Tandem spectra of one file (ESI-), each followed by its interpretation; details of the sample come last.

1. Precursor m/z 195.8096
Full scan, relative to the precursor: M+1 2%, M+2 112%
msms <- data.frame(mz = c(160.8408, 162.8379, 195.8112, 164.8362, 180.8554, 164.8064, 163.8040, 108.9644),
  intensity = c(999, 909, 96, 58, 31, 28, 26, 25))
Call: Likely inorganic or metal-containing ion. RT 1081 s. Collision energy 13.2.

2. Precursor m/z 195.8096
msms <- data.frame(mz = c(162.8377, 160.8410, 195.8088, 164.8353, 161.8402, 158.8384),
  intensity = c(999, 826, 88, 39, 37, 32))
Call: Likely inorganic or metal-containing ion. RT 1175 s. Collision energy 13.2.

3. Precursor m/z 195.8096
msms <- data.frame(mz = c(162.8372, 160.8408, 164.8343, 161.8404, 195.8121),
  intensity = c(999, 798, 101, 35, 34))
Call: Likely inorganic or metal-containing ion. RT 1129 s. Collision energy 13.2.

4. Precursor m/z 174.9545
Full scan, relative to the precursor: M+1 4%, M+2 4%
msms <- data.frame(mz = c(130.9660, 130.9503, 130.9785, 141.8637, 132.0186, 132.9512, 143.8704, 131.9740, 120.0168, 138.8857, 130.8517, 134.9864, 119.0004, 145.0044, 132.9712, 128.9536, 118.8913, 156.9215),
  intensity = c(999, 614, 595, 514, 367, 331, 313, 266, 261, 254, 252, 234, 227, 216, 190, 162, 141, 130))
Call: Mass differences fit CO2 to 130.9660, C4H8 to 118.8913. RT 1150 s. Collision energy 12.

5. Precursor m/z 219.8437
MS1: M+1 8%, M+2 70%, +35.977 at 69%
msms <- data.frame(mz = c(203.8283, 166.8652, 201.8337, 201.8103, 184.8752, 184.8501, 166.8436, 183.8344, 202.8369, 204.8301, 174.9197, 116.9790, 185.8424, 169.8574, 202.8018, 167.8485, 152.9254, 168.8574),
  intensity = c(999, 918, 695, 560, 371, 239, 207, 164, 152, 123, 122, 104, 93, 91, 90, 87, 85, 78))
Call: Likely inorganic or metal-containing ion. A better scan would help confirm this. RT 1124 s. Collision energy 15.

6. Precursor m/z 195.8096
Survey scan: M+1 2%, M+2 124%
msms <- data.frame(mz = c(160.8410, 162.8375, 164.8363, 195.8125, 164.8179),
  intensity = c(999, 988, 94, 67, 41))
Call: Likely inorganic or metal-containing ion. RT 1152 s. Collision energy 13.2.

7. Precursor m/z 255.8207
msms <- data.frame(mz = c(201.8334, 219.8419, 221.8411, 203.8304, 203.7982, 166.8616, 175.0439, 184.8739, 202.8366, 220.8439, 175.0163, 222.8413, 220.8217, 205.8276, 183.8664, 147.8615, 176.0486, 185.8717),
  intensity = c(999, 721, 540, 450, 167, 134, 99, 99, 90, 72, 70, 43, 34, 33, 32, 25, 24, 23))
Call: Likely inorganic or metal-containing ion. RT 1078 s. Collision energy 18.

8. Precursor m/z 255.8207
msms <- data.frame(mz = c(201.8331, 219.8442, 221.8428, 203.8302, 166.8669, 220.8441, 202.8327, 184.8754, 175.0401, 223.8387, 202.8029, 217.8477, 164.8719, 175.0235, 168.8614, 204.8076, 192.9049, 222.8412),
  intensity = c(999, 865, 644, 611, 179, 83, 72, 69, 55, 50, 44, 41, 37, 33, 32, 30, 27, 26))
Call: Likely inorganic or metal-containing ion. RT 1102 s. Collision energy 18.

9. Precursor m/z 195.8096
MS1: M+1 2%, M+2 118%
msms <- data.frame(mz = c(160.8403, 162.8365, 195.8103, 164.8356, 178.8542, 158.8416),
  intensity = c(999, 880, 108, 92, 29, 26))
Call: Likely inorganic or metal-containing ion. RT 1106 s. Collision energy 13.2.

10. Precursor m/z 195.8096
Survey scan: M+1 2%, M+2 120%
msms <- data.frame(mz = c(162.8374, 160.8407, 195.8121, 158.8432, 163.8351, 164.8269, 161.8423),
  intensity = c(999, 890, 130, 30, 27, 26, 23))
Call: Likely inorganic or metal-containing ion. RT 1221 s. Collision energy 13.2.

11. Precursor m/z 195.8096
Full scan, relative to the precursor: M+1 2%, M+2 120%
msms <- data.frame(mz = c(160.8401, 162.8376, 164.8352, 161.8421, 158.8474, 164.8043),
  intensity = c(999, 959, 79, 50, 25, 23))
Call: Likely inorganic or metal-containing ion. RT 1269 s. Collision energy 13.2.

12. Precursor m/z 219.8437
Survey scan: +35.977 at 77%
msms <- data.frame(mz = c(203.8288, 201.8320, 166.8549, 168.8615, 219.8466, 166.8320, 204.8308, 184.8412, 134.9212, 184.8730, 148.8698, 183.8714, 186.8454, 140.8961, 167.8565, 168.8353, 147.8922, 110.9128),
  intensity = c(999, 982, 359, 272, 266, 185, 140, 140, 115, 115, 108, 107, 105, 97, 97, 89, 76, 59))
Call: Likely inorganic or metal-containing ion. A better scan would help confirm this. RT 1112 s. Collision energy 15.

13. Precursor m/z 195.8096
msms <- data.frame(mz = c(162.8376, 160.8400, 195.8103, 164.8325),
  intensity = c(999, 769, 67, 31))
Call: Likely inorganic or metal-containing ion. RT 1162 s. Collision energy 13.2.

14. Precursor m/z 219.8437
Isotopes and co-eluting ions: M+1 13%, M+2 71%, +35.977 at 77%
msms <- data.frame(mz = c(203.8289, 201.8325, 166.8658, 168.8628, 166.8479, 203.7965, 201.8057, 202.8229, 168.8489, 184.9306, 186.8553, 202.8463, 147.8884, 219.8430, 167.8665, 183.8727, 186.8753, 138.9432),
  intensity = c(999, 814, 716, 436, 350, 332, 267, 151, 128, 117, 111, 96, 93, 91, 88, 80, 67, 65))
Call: Likely inorganic or metal-containing ion. RT 1136 s. Collision energy 15.

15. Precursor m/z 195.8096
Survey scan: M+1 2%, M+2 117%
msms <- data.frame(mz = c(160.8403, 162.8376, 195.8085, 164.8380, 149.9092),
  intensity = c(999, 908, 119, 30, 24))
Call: Likely inorganic or metal-containing ion. RT 1117 s. Collision energy 13.2.

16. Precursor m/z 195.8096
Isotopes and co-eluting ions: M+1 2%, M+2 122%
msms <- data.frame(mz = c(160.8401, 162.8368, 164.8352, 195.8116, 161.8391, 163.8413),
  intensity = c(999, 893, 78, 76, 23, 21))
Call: Likely inorganic or metal-containing ion. RT 1210 s. Collision energy 13.2.

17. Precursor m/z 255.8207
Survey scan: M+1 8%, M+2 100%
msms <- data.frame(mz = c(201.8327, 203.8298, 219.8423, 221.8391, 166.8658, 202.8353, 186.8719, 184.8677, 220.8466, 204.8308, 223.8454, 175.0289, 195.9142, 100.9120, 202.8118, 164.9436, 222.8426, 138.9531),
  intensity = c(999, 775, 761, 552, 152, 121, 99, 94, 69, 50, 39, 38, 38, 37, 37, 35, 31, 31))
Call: Likely inorganic or metal-containing ion. RT 1126 s. Collision energy 18.

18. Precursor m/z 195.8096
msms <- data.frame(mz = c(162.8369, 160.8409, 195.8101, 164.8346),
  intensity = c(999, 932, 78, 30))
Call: Likely inorganic or metal-containing ion. RT 1198 s. Collision energy 13.2.

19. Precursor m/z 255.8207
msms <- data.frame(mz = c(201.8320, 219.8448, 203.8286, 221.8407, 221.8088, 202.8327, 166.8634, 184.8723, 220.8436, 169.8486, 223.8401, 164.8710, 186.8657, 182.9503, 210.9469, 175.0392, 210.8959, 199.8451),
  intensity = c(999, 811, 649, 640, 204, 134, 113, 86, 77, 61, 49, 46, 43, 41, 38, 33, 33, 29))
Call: Likely inorganic or metal-containing ion. RT 1115 s. Collision energy 18.

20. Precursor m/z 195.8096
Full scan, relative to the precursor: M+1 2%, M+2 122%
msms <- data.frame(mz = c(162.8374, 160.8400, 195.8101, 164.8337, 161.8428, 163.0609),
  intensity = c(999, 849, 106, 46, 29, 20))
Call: Likely inorganic or metal-containing ion. RT 1246 s. Collision energy 13.2.

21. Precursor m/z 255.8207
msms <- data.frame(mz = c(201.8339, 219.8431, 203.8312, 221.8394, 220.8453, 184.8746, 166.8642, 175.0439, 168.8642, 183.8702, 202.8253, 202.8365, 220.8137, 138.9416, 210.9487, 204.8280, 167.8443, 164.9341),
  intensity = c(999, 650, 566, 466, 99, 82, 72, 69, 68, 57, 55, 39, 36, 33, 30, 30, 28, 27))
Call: Likely inorganic or metal-containing ion. RT 1067 s. Collision energy 18.

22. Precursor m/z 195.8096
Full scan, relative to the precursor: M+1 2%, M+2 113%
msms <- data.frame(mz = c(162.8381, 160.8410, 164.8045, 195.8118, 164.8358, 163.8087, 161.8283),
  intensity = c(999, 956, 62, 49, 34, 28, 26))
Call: Likely inorganic or metal-containing ion. RT 1140 s. Collision energy 13.2.

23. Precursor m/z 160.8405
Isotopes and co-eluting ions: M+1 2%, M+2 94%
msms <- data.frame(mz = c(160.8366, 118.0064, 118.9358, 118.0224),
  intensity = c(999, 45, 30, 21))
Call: Likely inorganic or metal-containing ion. A better scan would help confirm this. RT 1070 s. Collision energy 10.4.

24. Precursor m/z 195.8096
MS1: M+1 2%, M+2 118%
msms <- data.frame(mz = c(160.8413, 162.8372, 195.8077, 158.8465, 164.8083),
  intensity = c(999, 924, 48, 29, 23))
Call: Likely inorganic or metal-containing ion. RT 1281 s. Collision energy 13.2.

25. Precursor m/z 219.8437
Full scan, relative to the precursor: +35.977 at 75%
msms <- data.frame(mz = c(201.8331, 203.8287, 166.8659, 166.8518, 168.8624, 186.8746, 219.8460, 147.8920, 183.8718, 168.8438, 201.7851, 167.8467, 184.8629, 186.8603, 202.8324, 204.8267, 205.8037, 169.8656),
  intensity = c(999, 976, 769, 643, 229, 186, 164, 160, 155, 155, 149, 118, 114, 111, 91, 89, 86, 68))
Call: Likely inorganic or metal-containing ion. RT 1088 s. Collision energy 15.

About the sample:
Sample origin: Homo sapiens
Acquired on: Agilent 6550 QTOF
Preparation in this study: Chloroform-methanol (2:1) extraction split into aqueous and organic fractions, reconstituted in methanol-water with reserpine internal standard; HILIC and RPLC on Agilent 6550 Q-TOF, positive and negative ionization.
Method: HILIC negative mode
Material: follicular fluid
Run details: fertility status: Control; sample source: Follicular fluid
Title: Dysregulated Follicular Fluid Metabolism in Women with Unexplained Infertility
